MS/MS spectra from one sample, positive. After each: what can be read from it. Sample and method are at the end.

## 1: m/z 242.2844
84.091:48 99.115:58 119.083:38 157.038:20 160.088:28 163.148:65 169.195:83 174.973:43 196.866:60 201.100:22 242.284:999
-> Composition C16H36N+; not identified further. Retention 603 s.

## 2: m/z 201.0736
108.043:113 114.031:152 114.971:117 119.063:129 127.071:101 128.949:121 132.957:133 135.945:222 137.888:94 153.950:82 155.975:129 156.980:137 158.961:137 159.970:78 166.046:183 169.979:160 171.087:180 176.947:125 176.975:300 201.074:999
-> Likely inorganic or metal-containing ion. A better scan would help confirm this. (p = 0.78). Retention 688 s.

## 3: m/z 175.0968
87.043:999[C4H7O2+ loss of C4H8O2] 105.068:172 114.091:120 128.107:69 175.097:467[precursor]
-> Best ion formula, uncertain: C8H15O4+. (p = 0.64). Retention 527 s.

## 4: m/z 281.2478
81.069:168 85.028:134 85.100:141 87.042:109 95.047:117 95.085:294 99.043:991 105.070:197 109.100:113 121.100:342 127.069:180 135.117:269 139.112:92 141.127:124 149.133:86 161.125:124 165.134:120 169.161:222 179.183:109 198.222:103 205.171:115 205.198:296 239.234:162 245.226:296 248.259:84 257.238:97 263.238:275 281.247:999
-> Composition C18H33O2+; not identified further. Retention 523 s.

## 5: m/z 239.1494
81.069:160[C6H9+] 89.059:999[C4H9O2+] 90.066:256 93.066:88 133.085:697[C6H13O3+] 135.087:197 167.084:193 175.098:143 179.104:160 179.145:239 180.102:55 200.200:147 203.176:105 239.151:260[precursor]
-> Tentatively pentaethylene glycol, OCCOCCOCCOCCOCCO (C10H22O6, [M+H]+). (p = 0.70). Retention 508 s.

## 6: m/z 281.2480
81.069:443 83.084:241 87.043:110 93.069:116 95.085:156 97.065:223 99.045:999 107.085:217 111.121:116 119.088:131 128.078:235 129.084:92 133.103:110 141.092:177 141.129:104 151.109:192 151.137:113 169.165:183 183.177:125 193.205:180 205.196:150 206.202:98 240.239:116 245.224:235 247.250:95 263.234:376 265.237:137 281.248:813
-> Composition C18H33O2+; not identified further. Retention 564 s.

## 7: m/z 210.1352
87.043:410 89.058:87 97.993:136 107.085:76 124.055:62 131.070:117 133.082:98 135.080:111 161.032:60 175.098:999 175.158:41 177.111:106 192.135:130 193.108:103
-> Best ion formula, uncertain: C8H20NO5+. This spectrum alone may not be enough to confirm it. Retention 687 s.

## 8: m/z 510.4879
81.068:79 83.084:152 95.085:169[C7H11+] 97.101:113[C7H13+] 109.099:62 111.116:45[C8H15+] 121.100:51[C9H13+] 123.117:47[C9H15+] 135.119:83 163.150:59 170.154:44[C10H20NO+] 233.229:106 251.236:406[C17H31O+] 268.265:999[C17H34NO+] 269.269:185 270.279:61[C17H36NO+] 271.276:43 286.275:472[C17H36NO2+] 510.481:46
-> Likely formula C32H63NO3 ([M+H]+, ion C32H64NO3+). (p = 0.82). Retention 556 s.

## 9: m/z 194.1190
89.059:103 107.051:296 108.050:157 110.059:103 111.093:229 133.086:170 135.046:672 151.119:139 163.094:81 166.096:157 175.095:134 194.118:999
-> Composition C11H16NO2+; not identified further. A better scan would help confirm this. Much of the strong signal is not assigned to this ion. Retention 608 s.

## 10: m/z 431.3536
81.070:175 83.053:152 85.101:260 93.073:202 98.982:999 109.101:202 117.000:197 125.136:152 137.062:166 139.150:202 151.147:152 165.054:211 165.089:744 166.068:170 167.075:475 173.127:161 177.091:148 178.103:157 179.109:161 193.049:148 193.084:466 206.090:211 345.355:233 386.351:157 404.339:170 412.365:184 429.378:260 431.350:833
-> Best ion formula, uncertain: C28H47O3+. A better scan would help confirm this. Much of the strong signal is not assigned to this ion. Retention 545 s.

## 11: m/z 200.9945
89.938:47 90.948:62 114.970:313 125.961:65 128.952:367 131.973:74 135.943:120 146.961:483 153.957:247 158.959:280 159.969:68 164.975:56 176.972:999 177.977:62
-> Likely inorganic or metal-containing ion. (p = 0.80). Retention 659 s.

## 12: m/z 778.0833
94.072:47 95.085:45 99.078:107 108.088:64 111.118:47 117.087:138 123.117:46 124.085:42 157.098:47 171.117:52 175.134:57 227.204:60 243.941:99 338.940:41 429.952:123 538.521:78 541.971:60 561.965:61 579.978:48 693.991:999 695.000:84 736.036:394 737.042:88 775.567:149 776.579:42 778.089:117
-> Mass differences fit C3H6 to 736.036. Small ions: 171.117 C13H15+. Formula: undetermined. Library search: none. Retention 483 s.

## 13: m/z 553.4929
75.055:131[C2H7N2O+] 81.069:271[C6H9+] 83.085:64[C6H11+] 87.043:60 95.086:235[C7H11+] 97.102:76 109.100:113[C8H13+] 119.085:63[C9H11+] 121.102:100[C9H13+] 133.101:53[C10H13+] 137.132:102[C10H17+] 149.131:53[C11H17+] 157.085:64[C8H13O3+] 161.131:76 177.163:79[C13H21+] 193.158:51[C13H21O+] 219.205:53[C11H27N2O2+] 237.225:340 266.248:283[C17H32NO+] 294.243:999[C18H32NO2+] 295.251:197 296.260:64 311.271:196[C18H35N2O2+] 312.254:280[C18H34NO3+] 329.284:169 550.626:164 551.492:74 551.633:96
-> Likely formula C33H64N2O4 ([M+H]+, ion C33H65N2O4+). (p = 0.80). Retention 509 s.

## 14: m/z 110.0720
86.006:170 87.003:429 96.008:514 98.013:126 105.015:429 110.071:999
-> Best ion formula, uncertain: C5H8N3+. A better scan would help confirm this. Much of the strong signal is not assigned to this ion. Retention 608 s.

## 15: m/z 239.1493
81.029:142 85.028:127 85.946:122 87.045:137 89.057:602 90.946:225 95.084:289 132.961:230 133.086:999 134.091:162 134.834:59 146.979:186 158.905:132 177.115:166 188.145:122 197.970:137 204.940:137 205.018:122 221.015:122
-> Tentatively pentaethylene glycol, OCCOCCOCCOCCOCCO (C10H22O6, [M+H]+). Much of the strong signal is not assigned to this ion. Retention 683 s.

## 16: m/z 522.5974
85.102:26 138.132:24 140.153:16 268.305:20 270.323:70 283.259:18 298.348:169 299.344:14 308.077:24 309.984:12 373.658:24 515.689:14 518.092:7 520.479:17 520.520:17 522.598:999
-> Composition C36H76N+; not identified further. Retention 569 s.

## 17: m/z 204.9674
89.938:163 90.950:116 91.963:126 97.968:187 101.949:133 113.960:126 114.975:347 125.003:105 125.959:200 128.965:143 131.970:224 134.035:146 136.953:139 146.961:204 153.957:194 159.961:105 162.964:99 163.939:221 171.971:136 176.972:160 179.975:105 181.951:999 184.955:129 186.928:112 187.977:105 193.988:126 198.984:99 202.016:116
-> Likely inorganic or metal-containing ion. A better scan would help confirm this. (p = 0.77). Retention 658 s.

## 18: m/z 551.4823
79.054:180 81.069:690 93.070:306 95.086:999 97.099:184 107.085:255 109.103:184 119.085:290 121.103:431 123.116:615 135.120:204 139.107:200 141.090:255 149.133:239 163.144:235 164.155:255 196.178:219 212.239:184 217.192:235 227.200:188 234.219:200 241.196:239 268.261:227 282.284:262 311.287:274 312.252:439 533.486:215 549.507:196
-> Small ions: 149.133 C11H17+, 119.085 C9H11+, 107.085 C8H11+, 95.086 C7H11+, 93.070 C7H9+, 79.054 C6H7+. Formula: undetermined. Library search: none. Retention 512 s.

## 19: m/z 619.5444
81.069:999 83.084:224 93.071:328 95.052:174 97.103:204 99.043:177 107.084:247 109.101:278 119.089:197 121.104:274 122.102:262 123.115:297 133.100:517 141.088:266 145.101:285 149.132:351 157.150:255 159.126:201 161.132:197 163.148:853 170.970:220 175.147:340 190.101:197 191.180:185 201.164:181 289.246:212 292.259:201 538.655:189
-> Small ions: 163.148 C12H19+, 161.132 C12H17+, 149.132 C11H17+, 145.101 C11H13+, 109.101 C8H13+, 93.071 C7H9+. Formula: undetermined. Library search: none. Retention 524 s.

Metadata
Instrument: maXis
Method: RP C18 LC-MS/MS positive, maXis qTOF
Run type: blank
Dataset: AMG 500 antibiotics 09222016
Accession: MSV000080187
